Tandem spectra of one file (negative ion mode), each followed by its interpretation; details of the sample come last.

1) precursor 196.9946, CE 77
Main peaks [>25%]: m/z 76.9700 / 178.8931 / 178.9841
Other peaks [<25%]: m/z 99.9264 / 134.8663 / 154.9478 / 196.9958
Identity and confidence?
Likely inorganic or metal-containing ion. Retention 18.1 min.

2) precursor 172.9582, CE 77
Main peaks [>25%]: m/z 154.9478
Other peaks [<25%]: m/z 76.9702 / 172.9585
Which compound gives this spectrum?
Tentative composition C2H5O5S2-. This scan alone may not settle the call. Retention 18.1 min.
Assigned peaks: 76.9702: CHO2S- (CH4O3S lost); 154.9478: C2H3O4S2- (H2O lost); 172.9585: precursor

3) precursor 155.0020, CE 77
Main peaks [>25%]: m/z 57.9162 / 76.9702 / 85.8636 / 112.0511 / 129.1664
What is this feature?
Tentative composition C3H7O5S-. Retention 18.1 min.

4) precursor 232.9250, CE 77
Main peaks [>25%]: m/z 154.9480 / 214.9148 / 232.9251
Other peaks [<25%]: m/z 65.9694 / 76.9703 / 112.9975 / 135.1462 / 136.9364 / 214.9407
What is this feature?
Likely inorganic or metal-containing ion. Retention 18.1 min.

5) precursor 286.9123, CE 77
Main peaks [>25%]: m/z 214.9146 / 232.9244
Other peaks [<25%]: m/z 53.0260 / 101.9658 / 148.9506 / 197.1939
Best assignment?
Likely inorganic or metal-containing ion. This scan alone may not settle the call. Retention 18.1 min.

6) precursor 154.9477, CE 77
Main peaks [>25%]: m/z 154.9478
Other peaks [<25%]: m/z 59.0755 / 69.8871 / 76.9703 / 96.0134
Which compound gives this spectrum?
Tentative composition C2H3O4S2-. This scan alone may not settle the call. The spectrum may be mixed. Retention 18.1 min.

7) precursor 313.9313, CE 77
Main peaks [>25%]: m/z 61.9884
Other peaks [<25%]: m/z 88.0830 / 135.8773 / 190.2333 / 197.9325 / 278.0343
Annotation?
Likely inorganic or metal-containing ion. This scan alone may not settle the call. Retention 18.1 min.

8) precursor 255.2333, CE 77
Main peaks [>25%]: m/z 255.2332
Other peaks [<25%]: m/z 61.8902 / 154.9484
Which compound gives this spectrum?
Composition C16H31O2-; not identified further. This scan alone may not settle the call. Retention 18.1 min.

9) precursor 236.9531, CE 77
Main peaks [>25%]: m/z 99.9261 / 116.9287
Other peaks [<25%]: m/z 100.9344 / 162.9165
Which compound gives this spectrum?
Likely metal adduct ion. Retention 18.1 min.

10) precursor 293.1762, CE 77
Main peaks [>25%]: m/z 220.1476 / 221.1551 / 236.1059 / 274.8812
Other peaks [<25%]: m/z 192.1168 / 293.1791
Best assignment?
Candidate ion formulas, none certain: C17H25O4-, score 0.88. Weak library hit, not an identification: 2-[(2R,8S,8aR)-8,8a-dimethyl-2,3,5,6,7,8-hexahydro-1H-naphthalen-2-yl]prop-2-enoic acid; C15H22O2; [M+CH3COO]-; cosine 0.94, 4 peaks. Retention 18.1 min.

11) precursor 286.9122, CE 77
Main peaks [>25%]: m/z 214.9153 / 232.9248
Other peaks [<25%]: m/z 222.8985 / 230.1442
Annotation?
Likely inorganic or metal-containing ion. Retention 18.1 min.

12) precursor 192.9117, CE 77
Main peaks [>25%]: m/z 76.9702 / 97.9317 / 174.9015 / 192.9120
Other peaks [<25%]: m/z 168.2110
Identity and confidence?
Likely inorganic or metal-containing ion. This scan alone may not settle the call. Retention 18.1 min.

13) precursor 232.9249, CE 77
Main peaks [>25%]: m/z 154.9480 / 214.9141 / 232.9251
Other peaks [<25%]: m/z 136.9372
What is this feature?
Likely inorganic or metal-containing ion. Retention 18.2 min.

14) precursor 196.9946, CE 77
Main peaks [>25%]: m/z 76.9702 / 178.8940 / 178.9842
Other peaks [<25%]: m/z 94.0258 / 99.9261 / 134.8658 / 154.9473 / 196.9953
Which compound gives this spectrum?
Likely inorganic or metal-containing ion. Retention 18.2 min.

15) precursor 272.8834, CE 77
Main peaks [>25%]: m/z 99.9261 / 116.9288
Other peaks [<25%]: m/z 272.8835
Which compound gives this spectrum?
Likely inorganic or metal-containing ion. Retention 18.1 min.

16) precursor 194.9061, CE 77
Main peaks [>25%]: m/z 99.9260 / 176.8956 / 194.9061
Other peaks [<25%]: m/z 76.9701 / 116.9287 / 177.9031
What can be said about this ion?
Likely inorganic or metal-containing ion. Retention 18.1 min.

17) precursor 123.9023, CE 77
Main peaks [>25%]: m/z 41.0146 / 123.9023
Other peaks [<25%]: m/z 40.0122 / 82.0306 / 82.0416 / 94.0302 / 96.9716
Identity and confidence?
Unknown. The spectrum may be mixed. Retention 18.1 min.

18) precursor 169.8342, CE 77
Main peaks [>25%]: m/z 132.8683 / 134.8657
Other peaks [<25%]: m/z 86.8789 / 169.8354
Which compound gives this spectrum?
Likely inorganic or metal-containing ion. This scan alone may not settle the call. Retention 18.1 min.

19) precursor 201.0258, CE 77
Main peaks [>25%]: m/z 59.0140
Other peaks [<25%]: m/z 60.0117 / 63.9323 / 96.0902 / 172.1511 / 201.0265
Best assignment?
Candidate ion formulas, none certain: C5H13O4S2-, score 0.10. Retention 18.1 min.

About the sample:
Sample origin: Escherichia coli
Mass spectrometer: Thermo Orbitrap Exploris 240
Run details: dose: 4x MIC; material: bacterial cell pellet; strain: clinical isolate; time: 2 h
Title: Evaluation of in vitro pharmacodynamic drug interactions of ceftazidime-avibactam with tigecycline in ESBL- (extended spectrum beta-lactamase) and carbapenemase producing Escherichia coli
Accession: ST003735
